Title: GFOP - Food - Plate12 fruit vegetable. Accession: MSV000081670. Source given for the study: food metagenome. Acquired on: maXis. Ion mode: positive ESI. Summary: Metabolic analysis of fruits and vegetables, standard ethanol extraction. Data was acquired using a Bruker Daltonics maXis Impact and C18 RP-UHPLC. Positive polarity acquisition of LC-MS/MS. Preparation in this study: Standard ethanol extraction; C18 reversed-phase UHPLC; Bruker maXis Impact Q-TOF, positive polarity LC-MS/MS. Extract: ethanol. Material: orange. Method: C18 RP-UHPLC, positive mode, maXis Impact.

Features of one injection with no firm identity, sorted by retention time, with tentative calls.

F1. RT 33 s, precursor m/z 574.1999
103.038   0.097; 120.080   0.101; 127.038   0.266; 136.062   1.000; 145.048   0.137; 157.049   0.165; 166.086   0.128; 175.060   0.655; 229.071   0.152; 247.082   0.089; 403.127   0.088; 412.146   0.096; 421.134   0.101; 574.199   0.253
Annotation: Low-mass fragments fit 136.062 C5H6N5+, 120.080 C8H10N+, 103.038 C4H7O3+. No formula scored well. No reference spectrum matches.

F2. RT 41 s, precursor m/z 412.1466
85.029   0.142 C4H5O2+; 127.038   0.130 C6H7O3+; 136.062   1.000 C5H6N5+; 137.065   0.070; 157.050   0.134; 175.060   0.336
Annotation: Ion formula probably C16H22N5O8+.

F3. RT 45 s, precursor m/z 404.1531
242.101   0.094 C9H17NNaO5+ (C6H10O5 lost); 287.112   0.108 C13H19O7+ (C2H8NNaO3 lost); 288.112   0.033; 404.153   1.000 C15H27NNaO10+ precursor
Annotation: Ion formula probably C15H27NNaO10+.

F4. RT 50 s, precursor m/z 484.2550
222.151   0.049; 240.175   0.046 C17H22N+; 277.129   0.062 C12H21O7+; 286.182   0.133; 304.191   1.000 C18H26NO3+ (C6H12O6 lost); 305.193   0.206; 319.095   0.049; 319.141   0.052; 320.178   0.046; 322.201   0.686 C18H28NO4+ (C6H10O5 lost); 323.206   0.201; 484.253   0.561 C24H38NO9+ precursor
Annotation: Ion C24H38NO9+, likely [M+H]+ of C24H37NO9; structure open.

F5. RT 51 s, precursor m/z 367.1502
130.066   0.243; 132.080   0.198 C9H10N+; 144.080   0.202 C10H10N+; 146.060   0.708 C9H8NO+; 156.080   0.338 C11H10N+; 168.080   0.168 C12H10N+ (C5H13NO7 lost); 177.056   0.195; 188.071   1.000 C11H10NO2+ (C6H13NO5 lost); 219.017   0.149; 229.096   0.421; 258.113   0.299 C15H16NO3+ (C2H7NO4 lost); 276.123   0.143 C15H18NO4+ (C2H5NO3 lost); 303.136   0.179; 332.113   0.272 C17H18NO6+ (H2O + NH3 lost)
Annotation: Tentatively 1-beta-D-Glucopyranosyl-L-tryptophan, NC(Cc1cn(C2OC(CO)C(O)C(O)C2O)c2ccccc12)C(=O)O (C17H22N2O7, [M+H]+).
Candidates for C17H22N2O7 [M+H]+, with the chance of each: 1-beta-D-Glucopyranosyl-L-tryptophan, NC(Cc1cn(C2OC(CO)C(O)C(O)C2O)c2ccccc12)C(=O)O 68% | Tryptophan 2-C-mannoside, NC(Cc1c(C2OC(CO)C(O)C(O)C2O)[nH]c2ccccc12)C(=O)O 9% | something else 23%

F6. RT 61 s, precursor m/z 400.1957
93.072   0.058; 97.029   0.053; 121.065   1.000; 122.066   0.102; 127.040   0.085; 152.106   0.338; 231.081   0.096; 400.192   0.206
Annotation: Low-mass fragments fit 121.065 C8H9O+, 97.029 C5H5O2+. No formula scored well. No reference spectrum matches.

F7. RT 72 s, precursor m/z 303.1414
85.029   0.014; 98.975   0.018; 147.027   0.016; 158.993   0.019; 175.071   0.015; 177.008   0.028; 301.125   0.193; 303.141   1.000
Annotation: Candidate ion formulas, none certain: C18H23O2S+, score 0.24. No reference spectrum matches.

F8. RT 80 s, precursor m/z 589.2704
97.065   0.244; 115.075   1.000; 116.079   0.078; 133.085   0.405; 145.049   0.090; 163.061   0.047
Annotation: Low-mass fragments fit 115.075 C6H11O2+, 97.065 C6H9O+. Candidate ion formulas, none certain: C37H37N2O5+, score 0.14. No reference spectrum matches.

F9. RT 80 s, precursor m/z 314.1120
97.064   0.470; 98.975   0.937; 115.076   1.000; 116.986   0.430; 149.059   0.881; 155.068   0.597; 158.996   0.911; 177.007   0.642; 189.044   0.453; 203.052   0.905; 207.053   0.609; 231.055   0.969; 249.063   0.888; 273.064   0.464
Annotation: Low-mass fragments fit 115.076 C6H11O2+. No formula scored well. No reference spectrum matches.

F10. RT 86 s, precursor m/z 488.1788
150.091   0.069 C9H12NO+; 190.085   0.064 C11H12NO2+; 236.091   1.000 C12H14NO4+; 237.094   0.137; 272.090   0.069; 290.103   0.498 C15H16NO5+ (C6H14O7 lost); 291.106   0.103; 308.112   0.333 C15H18NO6+ (C6H12O6 lost); 309.117   0.094; 339.114   0.053
Annotation: Ion C21H30NO12+, likely [M+H]+ of C21H29NO12; structure open.

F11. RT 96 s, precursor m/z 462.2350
135.079   0.158; 161.097   0.119; 175.075   0.197 C11H11O2+; 175.112   0.126 C12H15O+; 187.113   0.146; 201.128   0.168 C14H17O+; 203.106   0.186 C13H15O2+; 229.123   0.148 C15H17O2+; 247.133   0.476 C15H19O3+; 265.144   1.000 C15H21O4+ (C6H15NO6 lost); 266.146   0.213; 287.125   0.127; 305.136   0.991; 339.110   0.212
Annotation: Ion C21H36NO10+, likely [M+NH4]+ of C21H32O10; structure open. Another ion of the same compound would help confirm this.

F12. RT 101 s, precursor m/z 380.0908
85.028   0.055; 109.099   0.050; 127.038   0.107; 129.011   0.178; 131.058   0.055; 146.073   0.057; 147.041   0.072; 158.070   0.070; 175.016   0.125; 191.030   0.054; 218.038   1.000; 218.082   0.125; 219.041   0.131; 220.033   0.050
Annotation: Neutral losses: C6H10O5 to 218.038. Low-mass fragments fit 85.028 C4H5O2+. No formula scored well. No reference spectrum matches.

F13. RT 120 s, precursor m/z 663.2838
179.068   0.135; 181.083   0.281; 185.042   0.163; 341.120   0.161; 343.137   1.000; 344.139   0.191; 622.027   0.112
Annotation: Candidate ion formulas, none certain: C28H48NaO16+, score 0.30. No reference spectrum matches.

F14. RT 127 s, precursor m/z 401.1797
109.065   0.191 C7H9O+; 135.116   0.248 C10H15+; 137.059   0.871 C8H9O2+; 145.102   0.194 C11H13+; 147.116   0.260 C11H15+; 173.096   0.215 C12H13O+; 175.112   0.446 C12H15O+; 179.106   0.263 C11H15O2+; 183.065   0.195 C9H11O4+; 191.104   0.210; 193.122   0.462 C12H17O2+; 203.107   0.382 C13H15O2+ (C6H14O7 lost); 221.117   0.676 C13H17O3+ (C6H12O6 lost); 239.127   1.000 C13H19O4+ (C6H10O5 lost)
Annotation: Ion C19H29O9+, likely [M+H]+ of C19H28O9; structure open.

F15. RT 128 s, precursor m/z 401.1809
93.071   0.184 C7H9+; 109.065   0.218 C7H9O+; 137.059   0.778 C8H9O2+; 145.101   0.203 C11H13+; 147.116   0.286 C11H15+; 173.095   0.218 C12H13O+; 175.111   0.460 C12H15O+; 179.106   0.207 C11H15O2+; 183.067   0.204; 191.106   0.210 C12H15O2+; 193.122   0.501 C12H17O2+; 203.106   0.283 C13H15O2+ (C6H14O7 lost); 221.117   0.549 C13H17O3+ (C6H12O6 lost); 239.128   1.000 C13H19O4+ (C6H10O5 lost)
Annotation: Ion C19H29O9+, likely [M+H]+ of C19H28O9; structure open.

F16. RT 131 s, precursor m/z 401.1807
93.070   0.189 C7H9+; 109.066   0.178 C7H9O+; 135.117   0.200 C10H15+; 137.060   0.910 C8H9O2+; 147.117   0.234 C11H15+; 155.071   0.183 C8H11O3+; 175.112   0.334 C12H15O+; 179.107   0.268 C11H15O2+; 191.107   0.205 C12H15O2+; 193.122   0.409 C12H17O2+; 203.106   0.293 C13H15O2+ (C6H14O7 lost); 221.117   0.596 C13H17O3+ (C6H12O6 lost); 239.128   1.000 C13H19O4+ (C6H10O5 lost); 240.132   0.172
Annotation: Ion C19H29O9+, likely [M+H]+ of C19H28O9; structure open.

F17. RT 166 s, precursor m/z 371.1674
95.085   0.102 C7H11+; 135.117   0.083 C10H15+; 145.028   0.081 C9H5O2+; 147.041   0.095 C7H8NaO2+; 153.127   0.092 C10H17O+; 167.068   0.051 C7H12NaO3+; 175.041   0.068; 203.049   0.100; 208.058   0.053; 369.151   0.197; 371.167   1.000 C16H28NaO8+ precursor
Annotation: Ion formula probably C16H28NaO8+.

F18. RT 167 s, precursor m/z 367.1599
83.086   0.581 C6H11+; 85.029   0.687 C4H5O2+; 87.008   0.403 C3H3O3+; 97.029   0.206 C5H5O2+; 101.096   0.242 C6H13O+; 105.018   0.218 C3H5O4+; 109.028   0.407 C6H5O2+; 127.037   1.000; 129.016   0.153; 145.050   0.347 C6H9O4+; 153.128   0.093 C10H17O+; 159.028   0.304 C6H7O5+; 171.030   0.098; 231.049   0.335
Annotation: Ion C15H27O10+, likely [M+H]+ of C15H26O10; structure open.

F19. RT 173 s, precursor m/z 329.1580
105.033   0.079 C7H5O+; 107.085   0.059 C8H11+; 121.064   0.041 C8H9O+; 121.096   0.042; 125.097   0.133 C8H13O+; 149.059   0.127; 149.097   0.163; 167.107   1.000 C10H15O2+ (C5H7N4NaO lost); 168.110   0.078; 329.158   0.098 C15H22N4NaO3+ precursor
Annotation: Ion formula probably C15H22N4NaO3+. Another ion of the same compound would help confirm this.

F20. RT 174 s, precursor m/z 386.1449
119.049   0.061 C8H7O+; 120.081   1.000 C8H10N+; 121.084   0.088; 145.028   0.104 C9H5O2+; 147.044   0.113 C9H7O2+; 175.039   0.352 C10H7O3+; 177.055   0.074 C10H9O3+; 207.065   0.601 C11H11O4+ (C6H13NO5 lost); 303.144   0.059 C14H23O7+ (C3HNO2 lost); 345.149   0.104
Annotation: Ion formula probably C17H24NO9+.

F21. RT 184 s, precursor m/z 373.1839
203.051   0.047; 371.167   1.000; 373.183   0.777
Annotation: Candidate ion formulas, none certain: C16H30NaO8+, score 0.31. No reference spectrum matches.

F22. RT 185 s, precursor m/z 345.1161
111.044   0.495 C6H7O2+; 121.101   0.304 C9H13+; 125.060   0.133 C7H9O2+; 139.110   0.040; 145.050   0.055 C6H9O4+; 149.096   0.229 C10H13O+ (C3H9NaO8 lost); 167.107   1.000 C10H15O2+ (C3H7NaO7 lost); 168.108   0.051
Annotation: Ion formula probably C13H22NaO9+. A better scan would help confirm this.

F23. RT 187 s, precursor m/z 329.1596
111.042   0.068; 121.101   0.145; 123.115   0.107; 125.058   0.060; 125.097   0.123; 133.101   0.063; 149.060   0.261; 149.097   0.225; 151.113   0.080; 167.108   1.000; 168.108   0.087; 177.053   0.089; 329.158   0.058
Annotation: The ion is C16H25O7+. A better scan would help confirm this. Much of the strong signal is not assigned to this ion.

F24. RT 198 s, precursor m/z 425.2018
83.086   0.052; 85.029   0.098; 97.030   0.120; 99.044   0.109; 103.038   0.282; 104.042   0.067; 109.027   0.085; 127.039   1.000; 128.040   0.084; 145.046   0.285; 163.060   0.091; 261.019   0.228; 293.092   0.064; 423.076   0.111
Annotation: Low-mass fragments fit 127.039 C6H7O3+, 85.029 C4H5O2+, 83.086 C6H11+. No formula scored well. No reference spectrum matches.

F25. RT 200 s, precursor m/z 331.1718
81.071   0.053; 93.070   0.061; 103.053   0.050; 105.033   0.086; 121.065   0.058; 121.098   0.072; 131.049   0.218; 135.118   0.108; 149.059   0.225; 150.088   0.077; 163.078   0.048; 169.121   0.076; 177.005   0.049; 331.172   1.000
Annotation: Low-mass fragments fit 121.065 C8H9O+, 93.070 C7H9+. No formula scored well. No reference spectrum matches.

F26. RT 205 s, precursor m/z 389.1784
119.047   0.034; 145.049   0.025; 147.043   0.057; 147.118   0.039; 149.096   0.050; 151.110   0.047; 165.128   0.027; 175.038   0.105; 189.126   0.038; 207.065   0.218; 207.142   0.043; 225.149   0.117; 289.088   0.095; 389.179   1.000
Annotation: Low-mass fragments fit 165.128 C11H17O+, 149.096 C10H13O+. No formula scored well. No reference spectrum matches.

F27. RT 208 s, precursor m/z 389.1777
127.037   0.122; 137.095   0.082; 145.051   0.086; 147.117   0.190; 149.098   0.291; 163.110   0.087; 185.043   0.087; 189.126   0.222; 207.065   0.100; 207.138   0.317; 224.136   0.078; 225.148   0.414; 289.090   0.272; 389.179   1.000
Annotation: Low-mass fragments fit 147.117 C11H15+, 145.051 C7H5N4+. No formula scored well. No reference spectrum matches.

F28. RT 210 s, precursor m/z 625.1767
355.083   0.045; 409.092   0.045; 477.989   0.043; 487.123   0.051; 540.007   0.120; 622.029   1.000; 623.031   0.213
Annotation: The ion is C28H33O16+. Much of the strong signal is not assigned to this ion.

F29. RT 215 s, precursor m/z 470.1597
95.086   0.561 C7H11+; 113.060   0.138 C6H9O2+; 123.081   0.639 C8H11O+; 127.039   0.146 C6H7O3+; 131.049   0.375 C9H7O+; 135.117   0.234 C10H15+; 147.116   0.135 C11H15+; 149.096   0.497 C10H13O+; 151.148   0.175 C11H19+; 161.132   0.189 C12H17+; 164.070   0.146 C9H10NO2+; 165.127   0.130 C11H17O+; 189.128   0.249 C13H17O+; 207.138   1.000 C13H19O2+
Annotation: Ion C20H28N3O8S+, likely [M+H]+ of C20H27N3O8S; structure open. A better scan would help confirm this.
Candidates for C20H27N3O8S [M+H]+, with the chance of each: COc1cc(C=CCSCC(NC(=O)CCC(N)C(=O)O)C(=O)NCC(=O)O)ccc1O 19% | COc1cc(C=CCNC(CCC(=O)NC(CS)C(=O)NCC(=O)O)C(=O)O)ccc1O (in silico) 4% | something else 77%
